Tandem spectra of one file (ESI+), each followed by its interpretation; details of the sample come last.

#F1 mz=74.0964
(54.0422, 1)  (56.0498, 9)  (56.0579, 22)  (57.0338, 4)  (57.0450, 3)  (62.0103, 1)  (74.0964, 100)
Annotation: Ion formula probably C4H12N+. Elutes at 2.1 min.

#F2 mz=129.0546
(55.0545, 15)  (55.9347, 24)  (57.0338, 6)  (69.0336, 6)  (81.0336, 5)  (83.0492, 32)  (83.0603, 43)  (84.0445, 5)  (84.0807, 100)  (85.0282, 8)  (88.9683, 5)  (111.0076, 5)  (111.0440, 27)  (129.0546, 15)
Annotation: Neutral losses: H2O to 111.0440, CH2O2 to 83.0492, C2H2O3 to 55.0545. Small ions: 111.0440 C6H7O2+, 85.0282 C4H5O2+, 84.0445 C4H6NO+, 83.0603 C4H7N2+, 83.0492 C5H7O+, 81.0336 C5H5O+, 69.0336 C4H5O+, 57.0338 C3H5O+, 55.0545 C4H7+. Elutes at 2.1 min.

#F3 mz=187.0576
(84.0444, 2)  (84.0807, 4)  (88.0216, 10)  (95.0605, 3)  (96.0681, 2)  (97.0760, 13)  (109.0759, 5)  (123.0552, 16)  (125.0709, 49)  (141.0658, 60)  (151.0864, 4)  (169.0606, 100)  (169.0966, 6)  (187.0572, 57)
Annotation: Ion formula probably C6H12NaO5+. This ion alone may not settle the call. Elutes at 2.1 min.

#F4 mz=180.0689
(76.0217, 7) [C2H6NS+]  (77.0055, 79) [C2H5OS+]  (84.0807, 7) [C5H10N+]  (94.0321, 100) [C2H8NOS+]  (95.0604, 2)  (107.0491, 4)  (110.0712, 65)  (119.0492, 6)  (134.0600, 19)  (136.0757, 21)  (148.1142, 3)  (152.0818, 36)  (162.0583, 3)  (180.0663, 17)
Annotation: Ion formula probably C6H14NO3S+. The call may need more than this one scan. Elutes at 2.1 min.

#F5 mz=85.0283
(55.0181, 2) [C3H3O+]  (56.9651, 7)  (57.0338, 13) [C3H5O+]  (57.0701, 1)  (67.0542, 1)  (68.0495, 1)  (71.9519, 1)  (85.0284, 100) [C4H5O2+ (precursor)]
Annotation: C4H5O2+; most likely C4H4O2 as [M+H]+. No structure assigned. Elutes at 2.1 min.

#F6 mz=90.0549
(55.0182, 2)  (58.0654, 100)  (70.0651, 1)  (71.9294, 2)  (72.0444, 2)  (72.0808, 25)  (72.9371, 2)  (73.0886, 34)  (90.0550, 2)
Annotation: Composition C3H8NO2+; not identified further. Elutes at 2.1 min.

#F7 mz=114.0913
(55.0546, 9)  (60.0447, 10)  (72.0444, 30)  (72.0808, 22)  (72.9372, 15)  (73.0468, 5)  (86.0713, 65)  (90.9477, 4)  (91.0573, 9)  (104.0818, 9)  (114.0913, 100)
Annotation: Ion formula probably C6H12NO+. Elutes at 2.1 min.

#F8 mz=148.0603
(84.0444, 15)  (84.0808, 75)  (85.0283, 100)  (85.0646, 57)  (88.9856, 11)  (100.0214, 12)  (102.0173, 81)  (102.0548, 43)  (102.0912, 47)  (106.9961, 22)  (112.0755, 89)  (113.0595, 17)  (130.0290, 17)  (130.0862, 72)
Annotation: C5H10NO4+; most likely C5H9NO4 as [M+H]+. No structure assigned. Elutes at 2.2 min.

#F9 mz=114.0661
(55.0546, 2)  (60.0447, 2) [C2H6NO+]  (72.0444, 6) [C3H6NO+]  (72.0808, 5)  (72.9372, 2)  (73.0469, 1)  (86.0712, 10) [C3H8N3+]  (90.9474, 1)  (91.0574, 2)  (104.0816, 2)  (114.0662, 100) [C4H8N3O+ (precursor)]
Annotation: Composition C4H8N3O+; not identified further. Elutes at 2.2 min.
Ranked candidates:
Creatine, CN(CC(=O)O)C(=N)N as [M+H-H2O]+ 0.30
Creatinine, CN1CC(=O)NC1=N as [M+H]+ 0.12
none of these 0.58

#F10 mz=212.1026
(85.0283, 2) [C4H5O2+]  (96.0679, 4)  (109.0760, 32) [C6H9N2+]  (126.1025, 4) [C6H12N3+]  (131.0176, 4)  (140.0230, 2)  (153.0124, 2)  (153.0658, 7) [C7H9N2O2+]  (166.0973, 2) [C8H12N3O+]  (167.0099, 2)  (168.1130, 12) [C8H14N3O+]  (170.0923, 9) [C7H12N3O2+]  (194.0921, 5) [C9H12N3O2+]  (212.1025, 100) [C9H14N3O3+ (precursor)]
Annotation: Tentatively N-Acetyl-3-methylhistidine, CC(=O)NC(Cc1cncn1C)C(=O)O (C9H13N3O3, [M+H]+). Class: Carboxylic acids and derivatives. Elutes at 2.2 min.
Ranked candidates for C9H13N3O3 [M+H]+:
N-Acetyl-3-methylhistidine, CC(=O)NC(Cc1cncn1C)C(=O)O 0.69
N-Acetyl-1-methyl-histidine, CC(=O)NC(Cc1cn(C)cn1)C(=O)O 0.07
none of these 0.24

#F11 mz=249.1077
(56.0497, 4) [C3H6N+]  (74.0601, 29) [C3H8NO+]  (84.0444, 16) [C4H6NO+]  (102.0550, 30) [C4H8NO2+ (*CCC(N)C(=O)O)]  (120.0655, 100) [C4H10NO3+ (*NC(C(=O)O)C(C)O)]  (130.0499, 15) [C5H8NO3+ (*C(=O)CCC(N)C(=O)O)]  (140.0707, 1)  (148.0607, 1)  (185.0923, 4) [C8H13N2O3+]  (186.0762, 11) [C8H12NO4+]  (231.0975, 20) [C9H15N2O5+]  (232.0813, 9) [C9H14NO6+]  (249.1086, 15) [C9H17N2O6+ (precursor)]
Annotation: Likely gamma-glutamylthreonine, CC(O)C(NC(=O)CCC(N)C(=O)O)C(=O)O (C9H16N2O6, [M+H]+). Class: Carboxylic acids and derivatives. Elutes at 2.3 min.
Ranked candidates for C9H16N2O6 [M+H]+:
gamma-glutamylthreonine, CC(O)C(NC(=O)CCC(N)C(=O)O)C(=O)O 0.77
none of these 0.23

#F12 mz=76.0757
(56.9651, 1)  (58.0290, 2)  (58.0654, 100) [C3H8N+]  (58.9953, 4)  (59.0732, 98)  (76.0757, 51) [C3H10NO+ (precursor)]
Annotation: Likely Trimethylamine N-oxide, C[N+](C)(C)[O-] or a close isomer (C3H9NO, [M+H]+). Elutes at 2.3 min.
Ranked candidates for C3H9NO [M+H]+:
Trimethylamine N-oxide, C[N+](C)(C)[O-] 0.38
none of these 0.62

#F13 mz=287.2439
(70.0652, 9) [C4H8N+]  (72.0809, 1)  (100.0756, 41) [C5H10NO+ (*CCCNC(C)=O)]  (155.0453, 3)  (155.0812, 3)  (171.1491, 100) [C9H19N2O+ (*CCCCNCCCNC(C)=O)]  (269.2337, 5) [C14H29N4O+]  (287.2436, 34) [C14H31N4O2+ (precursor)]
Annotation: Likely N1,N12-Diacetylspermine, CC(=O)NCCCNCCCCNCCCNC(C)=O (C14H30N4O2, [M+H]+). Elutes at 2.3 min.
Ranked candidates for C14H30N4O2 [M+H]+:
N1,N12-Diacetylspermine, CC(=O)NCCCNCCCCNCCCNC(C)=O 0.72
none of these 0.28

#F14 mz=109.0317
(53.0389, 6)  (55.0181, 2)  (62.9901, 100) [CH3OS+]  (65.0057, 62) [CH5OS+]  (67.0543, 6)  (72.9372, 2)  (73.0107, 2)  (81.0004, 7) [CH5O2S+]  (81.0335, 14)  (81.0449, 2)  (81.0699, 3)  (90.9480, 2)  (91.0212, 6) [C3H7OS+]  (109.0322, 51) [C3H9O2S+ (precursor)]
Annotation: C3H9O2S+; most likely C3H8O2S as [M+H]+. No structure assigned. Elutes at 2.3 min.

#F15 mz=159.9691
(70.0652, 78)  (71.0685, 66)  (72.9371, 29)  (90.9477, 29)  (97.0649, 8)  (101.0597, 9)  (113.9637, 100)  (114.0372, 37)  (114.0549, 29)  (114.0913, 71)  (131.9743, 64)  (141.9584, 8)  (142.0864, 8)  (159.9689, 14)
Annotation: Reads as iron adduct ion (FeC3H6NO3+). This scan alone may not settle the call. Elutes at 2.3 min.

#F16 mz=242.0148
(59.0495, 2)  (73.0284, 5) [C3H5O2+]  (74.0059, 21) [C2H4NS+]  (74.9900, 5) [C2H3OS+]  (78.9670, 42) [CH3S2+]  (90.9670, 19) [C2H3S2+]  (106.9619, 12) [C2H3OS2+]  (120.0113, 75) [C3H6NO2S+]  (124.9725, 25) [C2H5O2S2+]  (134.9568, 20) [C3H3O2S2+]  (152.9674, 100) [C3H5O3S2+]  (196.0096, 18) [C5H10NO3S2+]  (224.9884, 42) [C6H9O5S2+]  (242.0149, 46) [C6H12NO5S2+ (precursor)]
Annotation: Likely 3-Mercaptolactate-cysteine disulfide, NC(CSSCC(O)C(=O)O)C(=O)O (C6H11NO5S2, [M+H]+). Elutes at 2.3 min.
Ranked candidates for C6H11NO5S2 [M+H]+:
3-Mercaptolactate-cysteine disulfide, NC(CSSCC(O)C(=O)O)C(=O)O 0.75
none of these 0.25

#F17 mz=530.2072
(60.0446, 5) [C2H6NO+]  (75.0442, 3)  (84.0443, 4)  (96.0444, 2)  (126.0549, 49) [C6H8NO2+]  (127.0387, 1)  (138.0550, 12) [C7H8NO2+]  (144.0655, 16) [C6H10NO3+]  (168.0655, 8) [C8H10NO3+]  (186.0761, 44) [C8H12NO4+]  (204.0866, 100) [C8H14NO5+]  (350.1449, 3)  (366.1388, 1)  (384.1497, 1)
Annotation: C20H36NO15+; most likely C20H35NO15 as [M+H]+. No structure assigned. Class: Organooxygen compounds. Elutes at 2.3 min.
Ranked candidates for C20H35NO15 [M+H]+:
Glycan A-Trisaccharide, CC(=O)NC1C(OC2C(O)C(CO)OC(O)C2OC2OC(C)C(O)C(O)C2O)OC(CO)C(O)C1O 0.21
globo-H, CC(=O)NC1C(O)OC(CO)C(O)C1OC1OC(CO)C(O)C(O)C1OC1OC(C)C(O)C(O)C1O 0.10
Glycan Le-X Trisaccharide, CC(=O)NC1C(O)OC(CO)C(OC2OC(CO)C(O)C(O)C2O)C1OC1OC(C)C(O)C(O)C1O 0.05
Glycan Le-A Trisaccharide, CC(=O)NC1C(O)OC(CO)C(OC2OC(C)C(O)C(O)C2O)C1OC1OC(CO)C(O)C(O)C1O 0.04
none of these 0.60

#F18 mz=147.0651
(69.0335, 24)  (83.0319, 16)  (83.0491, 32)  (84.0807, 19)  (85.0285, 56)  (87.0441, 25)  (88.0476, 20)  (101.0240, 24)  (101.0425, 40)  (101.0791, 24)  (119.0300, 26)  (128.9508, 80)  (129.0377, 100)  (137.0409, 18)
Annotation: Neutral losses: C2H6O to 101.0240, C2H4O2 to 87.0441, CH2O2 + H2O to 83.0491. Small ions: 87.0441 C4H7O2+, 85.0285 C4H5O2+, 84.0807 C5H10N+, 83.0491 C5H7O+, 69.0335 C4H5O+. Elutes at 2.3 min.

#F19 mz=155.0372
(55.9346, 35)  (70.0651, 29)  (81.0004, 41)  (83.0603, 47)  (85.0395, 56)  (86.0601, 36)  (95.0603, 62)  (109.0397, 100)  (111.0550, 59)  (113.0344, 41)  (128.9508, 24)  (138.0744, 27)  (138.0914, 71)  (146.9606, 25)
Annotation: Small ions: 95.0603 C5H7N2+. Elutes at 2.3 min.

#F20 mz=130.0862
(56.0498, 2)  (70.0652, 100) [C4H8N+]  (71.0492, 1)  (84.0444, 8) [C4H6NO+]  (84.0808, 14) [C5H10N+]  (85.0840, 41)  (130.0863, 49) [C6H12NO2+ (precursor)]
Annotation: C6H12NO2+; most likely C6H11NO2 as [M+H]+. No structure assigned. Elutes at 2.3 min.

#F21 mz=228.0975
(95.0602, 2)  (110.0712, 75) [C5H8N3+]  (111.0552, 1)  (112.0867, 2)  (122.0714, 1)  (156.0767, 100) [C6H10N3O2+]  (166.0609, 2)  (182.0924, 84) [C8H12N3O2+]  (210.0872, 12) [C9H12N3O3+]  (228.0978, 79) [C9H14N3O4+ (precursor)]
Annotation: Likely 2-(1-carboxyethylamino)-3-(1H-imidazol-5-yl)propanoic acid, CC(NC(Cc1cnc[nH]1)C(=O)O)C(=O)O or a close isomer (C9H13N3O4, [M+H]+). Class: Carboxylic acids and derivatives. Elutes at 2.4 min.

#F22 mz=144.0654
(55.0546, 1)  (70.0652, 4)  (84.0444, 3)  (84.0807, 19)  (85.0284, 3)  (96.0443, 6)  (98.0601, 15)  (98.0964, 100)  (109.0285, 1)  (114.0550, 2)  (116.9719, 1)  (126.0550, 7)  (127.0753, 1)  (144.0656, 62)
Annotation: Composition C6H10NO3+; not identified further. May be an in-source fragment. Elutes at 2.4 min.

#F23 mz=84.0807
(56.0498, 58) [C3H6N+]  (59.3475, 4)  (62.6109, 5)  (74.2039, 5)  (84.0808, 100) [C5H10N+ (precursor)]
Annotation: Composition C5H10N+; not identified further. This scan alone may not settle the call. Elutes at 2.4 min.

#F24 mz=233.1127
(69.0336, 2)  (84.0444, 6) [C4H6NO+]  (85.0283, 1)  (86.0600, 11) [C4H8NO+]  (102.0550, 8) [C4H8NO2+]  (124.0758, 1)  (130.0499, 15) [C5H8NO3+]  (148.0603, 40) [C5H10NO4+]  (152.0704, 3)  (170.0812, 12) [C8H12NO3+]  (198.0759, 18) [C9H12NO4+]  (216.0865, 100) [C9H14NO5+]  (233.1123, 16) [C9H17N2O5+ (precursor)]
Annotation: Tentatively 2-(4-aminobutanoylamino)pentanedioic acid, NCCCC(=O)NC(CCC(=O)O)C(=O)O (C9H16N2O5, [M+H]+). Elutes at 2.4 min.
Ranked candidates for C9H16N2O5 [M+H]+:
2-(4-aminobutanoylamino)pentanedioic acid, NCCCC(=O)NC(CCC(=O)O)C(=O)O 0.61
gamma-Glutamyl-GABA, NC(CCC(=O)NCCCC(=O)O)C(=O)O 0.04
none of these 0.35

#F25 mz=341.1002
(76.0216, 19) [C2H6NS+]  (85.0284, 18) [C4H5O2+]  (100.0215, 57) [C4H6NS+]  (127.0393, 6) [C6H7O3+]  (158.0272, 7) [C6H8NO2S+]  (162.0219, 45) [C5H8NO3S+]  (175.0534, 7) [C6H11N2O2S+]  (179.0485, 100) [C5H11N2O3S+]  (189.0323, 8) [C6H9N2O3S+]  (203.0484, 83) [C7H11N2O3S+]  (221.0590, 24) [C7H13N2O4S+]  (257.0588, 18) [C10H13N2O4S+]  (305.0800, 11) [C11H17N2O6S+]  (341.1007, 16) [C11H21N2O8S+ (precursor)]
Annotation: C11H21N2O8S+; most likely C11H20N2O8S as [M+H]+. No structure assigned. Class: Carboxylic acids and derivatives. Elutes at 2.4 min.

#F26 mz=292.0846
(88.0393, 45) [C3H6NO2+]  (91.0543, 7) [C7H7+]  (107.0494, 10) [C7H7O+]  (120.0114, 77) [C3H6NO2S+]  (122.0270, 16) [C3H8NO2S+]  (135.0440, 41) [C8H7O2+]  (139.0212, 24) [C7H7OS+]  (167.0162, 100) [C8H7O2S+]  (210.0581, 22) [C10H12NO2S+]  (238.0536, 6) [C11H12NO3S+]  (239.0369, 17) [C11H11O4S+]  (256.0624, 10)  (274.0735, 7) [C11H16NO5S+]  (292.0831, 6) [C11H18NO6S+ (precursor)]
Annotation: Tentatively Hawkinsin, NC(CSC1CC(O)C=CC1(O)CC(=O)O)C(=O)O (C11H17NO6S, [M+H]+). Class: Carboxylic acids and derivatives. Elutes at 2.5 min.
Ranked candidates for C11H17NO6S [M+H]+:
Hawkinsin, NC(CSC1CC(O)C=CC1(O)CC(=O)O)C(=O)O 0.61
none of these 0.39

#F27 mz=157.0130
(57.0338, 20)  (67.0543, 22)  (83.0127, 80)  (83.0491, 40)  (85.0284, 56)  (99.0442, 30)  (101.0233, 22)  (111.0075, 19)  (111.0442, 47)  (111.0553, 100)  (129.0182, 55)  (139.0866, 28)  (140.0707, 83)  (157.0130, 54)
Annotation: Ion formula probably C6H5O5+. Elutes at 2.5 min.

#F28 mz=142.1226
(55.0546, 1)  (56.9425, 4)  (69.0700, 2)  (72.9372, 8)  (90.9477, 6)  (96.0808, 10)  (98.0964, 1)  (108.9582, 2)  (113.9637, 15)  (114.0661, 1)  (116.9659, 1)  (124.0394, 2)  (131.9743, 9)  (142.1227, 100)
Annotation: Composition C8H16NO+; not identified further. This scan alone may not settle the call. Elutes at 2.5 min.

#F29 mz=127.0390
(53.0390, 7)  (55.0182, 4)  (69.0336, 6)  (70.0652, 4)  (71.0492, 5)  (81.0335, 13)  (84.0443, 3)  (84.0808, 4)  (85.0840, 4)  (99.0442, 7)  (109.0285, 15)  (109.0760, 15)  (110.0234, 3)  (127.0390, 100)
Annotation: Neutral losses: H2O to 109.0285, CO to 99.0442, CH2O2 to 81.0335, C2H2O3 to 53.0390. Small ions: 109.0285 C6H5O2+, 99.0442 C5H7O2+, 81.0335 C5H5O+, 71.0492 C4H7O+, 69.0336 C4H5O+, 55.0182 C3H3O+, 53.0390 C4H5+. Elutes at 2.5 min.

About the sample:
Organism or sample type: Homo sapiens
Material: urine
Treatment: smokers
Method: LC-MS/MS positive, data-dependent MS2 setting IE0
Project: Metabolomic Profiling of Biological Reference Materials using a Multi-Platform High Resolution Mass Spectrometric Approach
